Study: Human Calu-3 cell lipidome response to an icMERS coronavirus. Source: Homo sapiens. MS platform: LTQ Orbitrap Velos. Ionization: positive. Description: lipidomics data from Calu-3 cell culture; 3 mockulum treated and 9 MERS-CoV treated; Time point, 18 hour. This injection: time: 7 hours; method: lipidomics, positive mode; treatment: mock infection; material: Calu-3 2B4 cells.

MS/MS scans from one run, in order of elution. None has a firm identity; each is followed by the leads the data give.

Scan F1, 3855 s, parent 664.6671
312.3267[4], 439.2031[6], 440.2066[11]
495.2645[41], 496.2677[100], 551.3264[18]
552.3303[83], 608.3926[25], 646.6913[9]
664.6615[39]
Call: Reads as inorganic or metal-containing ion. This scan alone may not settle the call.

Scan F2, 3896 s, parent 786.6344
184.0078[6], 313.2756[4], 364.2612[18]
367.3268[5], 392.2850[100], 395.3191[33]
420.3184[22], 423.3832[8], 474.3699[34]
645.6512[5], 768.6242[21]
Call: Composition C45H89NO7P+; not identified further. This scan alone may not settle the call.

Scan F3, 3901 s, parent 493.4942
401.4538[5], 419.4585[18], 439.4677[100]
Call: Composition C33H65O2+; not identified further. Another ion of the same compound would help confirm this.

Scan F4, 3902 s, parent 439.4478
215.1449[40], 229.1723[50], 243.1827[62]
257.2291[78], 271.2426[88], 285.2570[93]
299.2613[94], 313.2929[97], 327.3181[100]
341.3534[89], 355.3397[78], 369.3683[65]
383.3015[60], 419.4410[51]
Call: Composition C29H59O2+; not identified further. This scan alone may not settle the call. Much of the strong signal is not assigned to this ion.

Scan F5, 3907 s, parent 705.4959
184.0729[15], 327.0773[21] (C18H16O4P+), 453.2179[61] (C27H34O4P+)
579.3583[100] (C36H52O4P+), 705.4982[86] (precursor)
Call: Best ion formula, uncertain: C45H70O4P+. This scan alone may not settle the call.
Candidates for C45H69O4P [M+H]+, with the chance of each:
  0.05 tris(4-nonylphenyl) phosphate, CCCCCCCCCc1ccc(OP(=O)(Oc2ccc(CCCCCCCCC)cc2)Oc2ccc(CCCCCCCCC)cc2)cc1
  0.05 tris(2-nonylphenyl) phosphate, CCCCCCCCCc1ccccc1OP(=O)(Oc1ccccc1CCCCCCCCC)Oc1ccccc1CCCCCCCCC
  0.90 none of these

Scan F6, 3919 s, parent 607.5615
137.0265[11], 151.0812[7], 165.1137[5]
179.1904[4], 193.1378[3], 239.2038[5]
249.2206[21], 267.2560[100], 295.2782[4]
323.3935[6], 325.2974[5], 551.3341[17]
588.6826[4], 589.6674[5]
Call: Composition C39H75O4+; not identified further. This scan alone may not settle the call.

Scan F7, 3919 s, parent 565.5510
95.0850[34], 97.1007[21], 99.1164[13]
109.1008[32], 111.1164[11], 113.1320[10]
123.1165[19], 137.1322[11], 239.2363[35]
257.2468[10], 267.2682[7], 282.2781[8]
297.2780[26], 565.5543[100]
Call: Tentative formulas, best first: C37H73O3+ 0.82. Top candidate: [M+H]+ of C37H72O3. Assuming C37H73O3+: fragments: 297.2780 C19H37O2+, 267.2682 C18H35O+, 257.2468 C16H33O2+, 239.2363 C16H31O+, 137.1322 C10H17+, 123.1165 C9H15+, 113.1320 C8H17+, 111.1164 C8H15+, 109.1008 C8H13+, 99.1164 C7H15+, 97.1007 C7H13+, 95.0850 C7H11+.

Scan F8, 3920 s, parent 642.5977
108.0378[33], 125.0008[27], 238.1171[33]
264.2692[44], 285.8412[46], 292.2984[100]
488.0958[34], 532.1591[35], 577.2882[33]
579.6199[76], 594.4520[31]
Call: Best ion formula, uncertain: C39H80NO5+.

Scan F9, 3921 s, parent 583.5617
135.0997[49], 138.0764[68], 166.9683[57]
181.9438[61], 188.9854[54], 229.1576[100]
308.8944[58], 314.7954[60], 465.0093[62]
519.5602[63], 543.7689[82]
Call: Reads as inorganic or metal-containing ion.

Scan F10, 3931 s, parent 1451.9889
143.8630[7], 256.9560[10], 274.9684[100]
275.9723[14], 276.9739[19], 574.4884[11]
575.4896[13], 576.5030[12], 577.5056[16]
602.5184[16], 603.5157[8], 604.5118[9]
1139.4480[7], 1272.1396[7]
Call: Best ion formula, uncertain: C81H145O17P2+. Another ion of the same compound would help confirm this.

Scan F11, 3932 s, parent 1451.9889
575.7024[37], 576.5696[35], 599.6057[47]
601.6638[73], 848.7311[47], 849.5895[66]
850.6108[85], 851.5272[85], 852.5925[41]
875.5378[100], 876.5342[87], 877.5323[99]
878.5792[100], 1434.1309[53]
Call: Best ion formula, uncertain: C81H145O17P2+. Another ion of the same compound would help confirm this. Much of the strong signal is not assigned to this ion.

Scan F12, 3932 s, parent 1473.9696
93.0695[6] (C7H9+), 95.0851[14] (C7H11+), 107.0851[5] (C8H11+)
109.1008[9] (C8H13+), 121.1008[8] (C9H13+), 123.1163[5] (C9H15+)
135.1168[7] (C10H15+), 176.9919[13] (C3H7NaO5P+), 195.0024[9] (C3H9NaO6P+)
256.9582[21] (C3H8NaO8P2+), 263.2366[4], 274.9685[100] (C3H10NaO9P2+)
599.5015[12], 601.5178[14]
Call: Tentatively the lipid CL 72:7 (C81H144O17P2, [M+Na]+). Another ion of the same compound would help confirm this.

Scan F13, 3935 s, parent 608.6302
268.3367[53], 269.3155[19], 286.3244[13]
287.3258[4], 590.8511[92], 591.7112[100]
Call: Composition C40H82NO2+; not identified further. This scan alone may not settle the call. Much of the strong signal is not assigned to this ion.

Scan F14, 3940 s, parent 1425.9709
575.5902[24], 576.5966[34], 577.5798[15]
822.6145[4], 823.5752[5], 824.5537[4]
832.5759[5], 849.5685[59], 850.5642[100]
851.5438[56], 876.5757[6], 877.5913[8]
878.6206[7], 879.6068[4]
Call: Best ion formula, uncertain: C77H144NaO17P2+. This scan alone may not settle the call. Much of the strong signal is not assigned to this ion.

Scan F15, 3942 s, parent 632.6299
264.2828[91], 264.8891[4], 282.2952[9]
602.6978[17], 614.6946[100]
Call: Composition C42H82NO2+; not identified further. This scan alone may not settle the call. Much of the strong signal is not assigned to this ion.
